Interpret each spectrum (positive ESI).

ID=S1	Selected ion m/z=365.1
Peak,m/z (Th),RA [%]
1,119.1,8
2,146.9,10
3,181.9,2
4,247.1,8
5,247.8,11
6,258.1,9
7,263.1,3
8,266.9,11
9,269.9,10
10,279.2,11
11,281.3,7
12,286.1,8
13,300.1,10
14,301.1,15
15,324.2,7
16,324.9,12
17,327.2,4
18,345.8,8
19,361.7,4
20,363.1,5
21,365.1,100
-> Composition C20H22NaO5+; not identified further. Another ion of the same compound would help confirm this. Elutes at 2.6 min.

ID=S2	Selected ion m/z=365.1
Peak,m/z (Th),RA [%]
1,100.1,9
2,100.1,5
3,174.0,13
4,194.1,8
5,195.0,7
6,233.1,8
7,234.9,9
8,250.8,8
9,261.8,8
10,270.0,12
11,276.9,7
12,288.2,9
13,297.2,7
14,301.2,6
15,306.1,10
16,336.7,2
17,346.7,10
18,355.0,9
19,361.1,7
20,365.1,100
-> Tentative composition C20H22NaO5+. Another ion of the same compound would help confirm this. Elutes at 2.9 min.

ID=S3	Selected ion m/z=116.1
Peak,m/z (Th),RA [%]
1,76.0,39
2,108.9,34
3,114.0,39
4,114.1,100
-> Tentative composition C6H14NO+. Elutes at 3.1 min.

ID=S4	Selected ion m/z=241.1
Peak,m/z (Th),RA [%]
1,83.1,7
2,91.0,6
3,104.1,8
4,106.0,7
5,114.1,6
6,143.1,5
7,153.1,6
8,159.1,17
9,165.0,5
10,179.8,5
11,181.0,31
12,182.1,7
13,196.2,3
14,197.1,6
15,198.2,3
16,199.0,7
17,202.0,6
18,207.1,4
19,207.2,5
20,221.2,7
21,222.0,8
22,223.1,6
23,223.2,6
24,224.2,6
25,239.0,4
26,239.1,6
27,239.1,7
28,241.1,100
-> [M+Na]+ of C9H14O6; best candidate, uncertain: triacetin, CC(=O)OCC(COC(C)=O)OC(C)=O. Elutes at 3.4 min.

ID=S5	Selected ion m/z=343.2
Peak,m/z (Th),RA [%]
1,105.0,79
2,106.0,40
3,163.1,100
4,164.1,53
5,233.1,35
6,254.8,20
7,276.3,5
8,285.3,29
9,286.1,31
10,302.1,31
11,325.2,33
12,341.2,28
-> [M+H]+ of C20H22O5; best candidate, uncertain: Di(propylene glycol) dibenzoate, CC(COCC(C)OC(=O)c1ccccc1)OC(=O)c1ccccc1. Elutes at 3.7 min.

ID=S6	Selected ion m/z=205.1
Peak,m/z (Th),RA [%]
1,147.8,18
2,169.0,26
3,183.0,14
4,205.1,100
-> Composition C10H18N2NaO+; not identified further. Another ion of the same compound would help confirm this. Elutes at 3.7 min.

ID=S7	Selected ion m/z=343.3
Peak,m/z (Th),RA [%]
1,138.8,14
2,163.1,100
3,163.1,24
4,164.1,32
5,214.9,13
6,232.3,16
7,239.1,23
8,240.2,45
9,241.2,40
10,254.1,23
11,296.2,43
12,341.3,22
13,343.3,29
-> Tentative composition C19H39N2O3+. A better scan would help confirm this. Elutes at 5.1 min.

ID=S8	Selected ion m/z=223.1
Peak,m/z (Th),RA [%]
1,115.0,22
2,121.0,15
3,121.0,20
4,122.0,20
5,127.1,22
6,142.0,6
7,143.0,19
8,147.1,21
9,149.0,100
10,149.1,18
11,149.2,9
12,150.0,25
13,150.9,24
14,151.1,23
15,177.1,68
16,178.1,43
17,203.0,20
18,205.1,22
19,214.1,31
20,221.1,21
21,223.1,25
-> Composition C12H15O4+; not identified further. Elutes at 5.2 min.

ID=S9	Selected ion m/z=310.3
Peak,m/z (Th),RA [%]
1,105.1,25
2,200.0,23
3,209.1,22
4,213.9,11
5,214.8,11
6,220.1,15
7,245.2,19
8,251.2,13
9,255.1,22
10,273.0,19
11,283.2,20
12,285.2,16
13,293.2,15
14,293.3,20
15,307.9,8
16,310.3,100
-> Tentative composition C17H37NNaO2+. Another ion of the same compound would help confirm this. Elutes at 5.3 min.

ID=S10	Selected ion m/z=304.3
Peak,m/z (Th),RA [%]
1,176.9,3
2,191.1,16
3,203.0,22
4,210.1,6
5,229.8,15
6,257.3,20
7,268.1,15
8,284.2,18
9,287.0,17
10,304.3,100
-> Tentative composition C17H38NO3+. A better scan would help confirm this. Elutes at 5.4 min.

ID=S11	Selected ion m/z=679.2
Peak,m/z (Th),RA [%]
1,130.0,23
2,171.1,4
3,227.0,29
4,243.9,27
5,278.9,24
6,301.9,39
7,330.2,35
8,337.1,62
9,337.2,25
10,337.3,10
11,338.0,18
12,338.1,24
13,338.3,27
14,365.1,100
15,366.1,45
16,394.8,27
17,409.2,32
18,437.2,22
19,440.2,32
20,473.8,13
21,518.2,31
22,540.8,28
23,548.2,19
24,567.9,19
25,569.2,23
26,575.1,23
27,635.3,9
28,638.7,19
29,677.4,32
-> Tentative composition C35H35N8O5S+. Elutes at 5.7 min.
Possible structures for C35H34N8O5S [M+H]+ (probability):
  [C-]#[N+]C(=Cc1cc2c(s1)-c1ccc(N(C)CCOC(=O)NCc3ccc(COc4nc(N)nc5nc[nH]c45)cc3)cc1C2(C)C)C(=O)OC, p=0.20
  COC(=O)C(C#N)=Cc1cc2c(s1)-c1ccc(N(C)CCOC(=O)NCc3ccc(COc4nc(N)nc5nc[nH]c45)cc3)cc1C2(C)C, p=0.06
  other, p=0.74

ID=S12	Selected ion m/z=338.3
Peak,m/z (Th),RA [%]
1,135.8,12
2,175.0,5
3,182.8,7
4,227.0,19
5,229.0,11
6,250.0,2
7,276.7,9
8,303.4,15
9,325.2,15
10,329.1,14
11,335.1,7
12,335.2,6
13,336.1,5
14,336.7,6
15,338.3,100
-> Tentative composition C19H41NNaO2+. Another ion of the same compound would help confirm this. Elutes at 5.9 min.

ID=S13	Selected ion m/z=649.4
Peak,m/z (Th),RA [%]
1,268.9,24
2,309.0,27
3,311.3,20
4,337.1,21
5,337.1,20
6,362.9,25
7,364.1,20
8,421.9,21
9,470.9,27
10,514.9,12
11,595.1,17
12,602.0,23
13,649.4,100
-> Tentative composition C32H66NaO11+. Another ion of the same compound would help confirm this. Elutes at 7.0 min.

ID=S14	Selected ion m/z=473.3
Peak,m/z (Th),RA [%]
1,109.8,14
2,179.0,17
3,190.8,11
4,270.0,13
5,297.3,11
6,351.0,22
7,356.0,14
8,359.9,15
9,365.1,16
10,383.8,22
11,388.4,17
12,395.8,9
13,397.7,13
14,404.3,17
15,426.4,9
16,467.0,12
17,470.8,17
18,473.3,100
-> Tentative composition C24H50NaO7+. Another ion of the same compound would help confirm this. Elutes at 7.1 min.

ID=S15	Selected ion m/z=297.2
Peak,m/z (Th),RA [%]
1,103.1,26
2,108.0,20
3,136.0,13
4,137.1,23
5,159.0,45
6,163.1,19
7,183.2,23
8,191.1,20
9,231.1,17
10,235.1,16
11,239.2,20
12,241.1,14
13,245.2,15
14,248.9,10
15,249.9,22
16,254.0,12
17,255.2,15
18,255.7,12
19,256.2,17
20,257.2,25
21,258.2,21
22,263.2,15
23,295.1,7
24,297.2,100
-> Tentative composition C16H34NaO3+. Another ion of the same compound would help confirm this. Elutes at 7.1 min.

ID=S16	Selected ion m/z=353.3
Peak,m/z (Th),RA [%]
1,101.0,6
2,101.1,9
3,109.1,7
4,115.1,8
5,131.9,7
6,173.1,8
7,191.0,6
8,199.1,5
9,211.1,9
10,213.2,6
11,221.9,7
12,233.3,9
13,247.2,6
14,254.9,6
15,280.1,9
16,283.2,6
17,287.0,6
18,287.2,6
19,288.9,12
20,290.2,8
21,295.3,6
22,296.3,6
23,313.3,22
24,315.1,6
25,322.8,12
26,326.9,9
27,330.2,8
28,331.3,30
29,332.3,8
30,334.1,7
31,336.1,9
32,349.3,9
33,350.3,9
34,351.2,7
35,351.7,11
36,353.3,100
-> Tentative composition C19H38NaO4+. Another ion of the same compound would help confirm this. Elutes at 7.6 min.

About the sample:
Sample origin: Homo sapiens
Acquired on: maXis
Preparation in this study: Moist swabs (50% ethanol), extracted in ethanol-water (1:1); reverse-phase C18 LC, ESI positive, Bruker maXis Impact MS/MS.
Material: skin swab
Title: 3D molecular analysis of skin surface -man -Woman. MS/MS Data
